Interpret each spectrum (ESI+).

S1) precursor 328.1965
59.0487  27; 89.0591  210 C4H9O2+ from *CCOCCO; 103.0383  39; 103.0747  46 C5H11O2+; 117.0539  999 C5H9O3+; 118.0572  24; 131.0696  22; 133.0852  205; 161.0801  97 C7H13O4+ (loss of C6H17NO4); 177.1114  63 C8H17O4+ from *CCOCCOCCOCCO; 311.1689  70 C13H27O8+ (loss of NH3)
Likely COC(=O)COCCOCCOCCOCCOCCO (C13H26O8, [M+NH4]+). Class: Carboxylic acids and derivatives. Estimated probability 0.73. Elutes at 3.4 min.
Candidates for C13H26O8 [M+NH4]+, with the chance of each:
COC(=O)COCCOCCOCCOCCOCCO, p=0.73
something else, p=0.27

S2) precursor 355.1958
59.0486  55 C3H7O+; 87.0434  24; 89.0590  248 C4H9O2+; 107.0695  21; 117.0538  999 C5H9O3+; 133.0851  179; 161.0799  55 C7H13O4+ (loss of C8H18O5); 177.1114  22; 355.1935  35 C15H31O9+ precursor
[M+H]+ of C15H30O9; best candidate, uncertain: COC(=O)COCCOCCOCCOCCOCCOCCO. Class: Carboxylic acids and derivatives. Estimated probability 0.62. Elutes at 3.7 min.
Candidates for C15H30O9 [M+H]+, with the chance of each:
COC(=O)COCCOCCOCCOCCOCCOCCO, p=0.62
something else, p=0.38

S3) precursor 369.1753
59.0488  42 C3H7O+; 87.0435  25; 89.0587  26; 103.0381  350 C4H7O3+; 103.0742  45 C5H11O2+; 103.9288  25; 117.0539  999 C5H9O3+; 127.1715  23; 131.0698  34; 133.0850  45; 147.0999  25; 161.0810  82 C7H13O4+; 163.9390  24; 171.0751  31; 323.1060  25; 325.1176  37; 341.1151  24; 351.1917  24
[M+H]+ of C15H28O10; best candidate, uncertain: COC(=O)COCCOCCOCCOCCOCCOCC(=O)O. Class: Carboxylic acids and derivatives. Estimated probability 0.63. Elutes at 3.7 min.
Candidates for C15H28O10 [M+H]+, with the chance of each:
COC(=O)COCCOCCOCCOCCOCCOCC(=O)O, p=0.63
something else, p=0.37

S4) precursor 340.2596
114.0908  28; 132.1014  26; 209.1642  155 C12H21N2O+ (loss of C6H13NO2); 210.1674  22; 226.1909  24; 227.1748  166 C12H23N2O2+ (loss of C6H11NO); 322.2480  996 C18H32N3O2+ (loss of H2O); 323.2512  218; 340.2584  999 C18H34N3O3+ precursor
Likely O=C1CCCCCNC(=O)CCCCCNC(=O)CCCCCN1 (C18H33N3O3, [M+H]+). Class: Lactams. Estimated probability 0.75. Elutes at 3.3 min.
Candidates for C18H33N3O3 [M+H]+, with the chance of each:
O=C1CCCCCNC(=O)CCCCCNC(=O)CCCCCN1, p=0.75
something else, p=0.25

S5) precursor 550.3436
87.0435  74 C4H7O2+; 89.0591  606 C4H9O2+; 101.0591  116 C5H9O2+; 107.0696  49 C4H11O3+; 131.0698  33; 133.0853  999; 145.0853  140 C7H13O3+; 151.0959  28; 177.1115  245 C8H17O4+; 189.1115  46 C9H17O4+; 195.1222  37; 239.1481  31
Tentatively OCCOCCOCCOCC(COCCOCCO)(COCCOCCO)COCCOCCO or a related isomer (C23H48O13, [M+NH4]+). Estimated probability 0.52. Elutes at 3.6 min.

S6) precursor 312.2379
73.0643  139 C4H9O+; 87.0435  999 C4H7O2+; 88.0468  33; 89.0591  300 C4H9O2+; 117.0540  38; 117.0904  353 C6H13O2+ (loss of C8H21NO4); 131.0697  164 C6H11O3+ (loss of C8H23NO3); 133.0854  351; 157.0854  56 C8H13O3+ (loss of C6H21NO3); 161.1167  99 C8H17O3+ (loss of C6H17NO3); 175.0959  437; 177.1116  80; 179.1278  27; 223.1535  30; 263.1484  69; 267.1794  375 C12H27O6+ (loss of C2H7N); 268.1825  39; 280.1747  111
C14H34NO6+; most likely C14H30O6 as [M+NH4]+. No structure assigned. Estimated probability 0.74. Elutes at 3.6 min.

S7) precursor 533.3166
83.0486  21; 87.0435  116 C4H7O2+; 89.0591  872 C4H9O2+; 90.0624  25; 101.0591  145 C5H9O2+; 107.0696  71 C4H11O3+; 131.0695  42 C6H11O3+; 133.0853  999; 134.0886  49; 145.0852  92 C7H13O3+; 151.0955  29; 177.1114  168 C8H17O4+; 195.1222  25; 239.1489  30
Tentatively OCCOCCOCCOCC(COCCOCCO)(COCCOCCO)COCCOCCO or a related isomer (C23H48O13, [M+H]+). Estimated probability 0.50. Elutes at 3.7 min.

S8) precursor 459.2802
87.0435  89 C4H7O2+; 89.0591  999 C4H9O2+ from *CCOCCO; 90.0624  72; 107.0696  63 C4H11O3+ from *OCCOCCO; 130.0855  29; 131.0697  31; 133.0853  791; 134.0887  85; 177.1115  118 C8H17O4+ from *CCOCCOCCOCCO
Likely decaethylene glycol, OCCOCCOCCOCCOCCOCCOCCOCCOCCOCCO (C20H42O11, [M+H]+). Class: Organooxygen compounds. Estimated probability 0.71. Elutes at 3.4 min.
Candidates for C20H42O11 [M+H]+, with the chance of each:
decaethylene glycol, OCCOCCOCCOCCOCCOCCOCCOCCOCCOCCO, p=0.71
something else, p=0.29

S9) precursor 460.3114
87.0436  44 C4H7O2+; 89.0591  813 C4H9O2+; 90.0623  38; 107.0696  54 C4H11O3+; 131.0697  31; 133.0853  999; 134.0885  69; 177.1114  271 C8H17O4+; 178.1148  21; 221.1375  39; 239.1478  23; 283.1744  27; 371.2264  25; 415.2521  74 C18H39O10+ (loss of C2H7N)
[M+NH4]+ of C20H42O10; best candidate, uncertain: PEG-10EO, CCOCCOCCOCCOCCOCCOCCOCCOCCOCCO. Class: Organooxygen compounds. Estimated probability 0.55. Elutes at 3.5 min.
Candidates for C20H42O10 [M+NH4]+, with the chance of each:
PEG-10EO, CCOCCOCCOCCOCCOCCOCCOCCOCCOCCO, p=0.55
something else, p=0.45

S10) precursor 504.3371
87.0434  60 C4H7O2+; 89.0589  838 C4H9O2+; 90.0622  42; 107.0694  53 C4H11O3+; 131.0695  38; 133.0850  999; 134.0883  61; 177.1111  254 C8H17O4+; 178.1145  23; 221.1372  27; 459.2773  35
[M+NH4]+ of C22H46O11; best candidate, uncertain: CCOCCOCCOCCOCCOCCOCCOCCOCCOCCOCCO. Estimated probability 0.64. Elutes at 3.7 min.
Candidates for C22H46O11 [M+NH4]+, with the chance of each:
CCOCCOCCOCCOCCOCCOCCOCCOCCOCCOCCO, p=0.64
OCCOCCOCCOCCOCCCCOCCOCCOCCOCCOCCO, p=0.03
something else, p=0.33

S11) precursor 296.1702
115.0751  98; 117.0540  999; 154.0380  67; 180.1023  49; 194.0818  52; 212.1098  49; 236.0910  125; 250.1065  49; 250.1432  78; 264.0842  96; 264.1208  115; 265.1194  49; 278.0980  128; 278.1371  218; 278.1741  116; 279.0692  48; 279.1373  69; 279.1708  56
Small ions: 117.0540 C5H9O3+, 115.0751 C6H11O2+. Formula: undetermined. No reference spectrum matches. Elutes at 3.6 min.

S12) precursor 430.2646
87.0434  999 C4H7O2+; 89.0591  697 C4H9O2+; 103.0383  928 C4H7O3+; 113.0591  137 C6H9O2+; 131.0698  328 C6H11O3+; 133.0853  835; 144.0645  313; 147.0643  277 C6H11O4+; 152.1427  379 C10H18N+; 175.0964  199 C8H15O4+; 177.1116  270 C8H17O4+; 191.0911  96 C8H15O5+; 207.1216  80 C9H19O5+; 219.1207  91 C10H19O5+; 269.1116  128; 385.2063  118; 386.1321  84; 398.2016  132
Ion formula probably C18H40NO10+. Estimated probability 0.70. Elutes at 3.3 min.

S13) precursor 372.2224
59.0487  27; 89.0591  233 C4H9O2+ from *CCOCCO; 117.0539  999 C5H9O3+; 118.0571  31; 133.0852  274; 161.0801  119 C7H13O4+; 177.1113  62 C8H17O4+ from *CCOCCOCCOCCO; 355.1947  29
Likely COC(=O)COCCOCCOCCOCCOCCOCCO (C15H30O9, [M+NH4]+). Class: Carboxylic acids and derivatives. Estimated probability 0.73. Elutes at 3.7 min.
Candidates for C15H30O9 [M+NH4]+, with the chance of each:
COC(=O)COCCOCCOCCOCCOCCOCCO, p=0.73
O=C(O)CCOCCOCCOCCOCCOCCOCCO, p=0.05
something else, p=0.22

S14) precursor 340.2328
87.0435  999 C4H7O2+; 88.0467  48; 89.0591  63 C4H9O2+; 103.0747  45 C5H11O2+; 113.0590  22; 131.0697  160 C6H11O3+; 133.0853  36; 157.0853  80 C8H13O3+ (loss of C7H21NO4); 175.0958  499 C8H15O4+ (loss of C7H19NO3); 176.0993  41; 219.1216  23; 263.1480  82 C12H23O6+ (loss of C3H11NO); 308.2058  277 C14H30NO6+ (loss of CH4O); 309.2089  41; 340.2318  793 C15H34NO7+ precursor
Ion formula probably C15H34NO7+. A better scan would help confirm this. Estimated probability 0.75. Elutes at 3.6 min.

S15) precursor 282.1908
89.0591  224 C4H9O2+ (loss of C8H19NO4); 103.0747  529 C5H11O2+ (loss of C7H17NO4); 115.0749  107 C6H11O2+ (loss of C6H17NO4); 117.0540  999 C5H9O3+ (loss of C7H19NO3); 133.0852  159; 136.0747  76; 161.0787  70; 167.0805  98; 184.1071  253; 222.0750  230; 222.1083  121; 236.1265  105; 237.1321  125 C10H21O6+ (loss of C2H7N); 250.1052  105; 259.1043  66; 264.1223  188; 264.1584  103; 265.0524  59
C12H28NO6+; most likely C12H24O6 as [M+NH4]+. No structure assigned. Estimated probability 0.90. Elutes at 3.5 min.
Candidates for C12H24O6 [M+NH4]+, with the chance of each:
ethyl 3-[2-[2-(2-methoxyethoxy)ethoxy]ethoxy]propanoate, CCOC(=O)CCOCCOCCOCCOC, p=0.30
18-Crown-6, C1COCCOCCOCCOCCOCCO1, p=0.05
something else, p=0.65

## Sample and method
Source given for the study: environmental samples
Mass spectrometer: LTQ Orbitrap Elite
Material: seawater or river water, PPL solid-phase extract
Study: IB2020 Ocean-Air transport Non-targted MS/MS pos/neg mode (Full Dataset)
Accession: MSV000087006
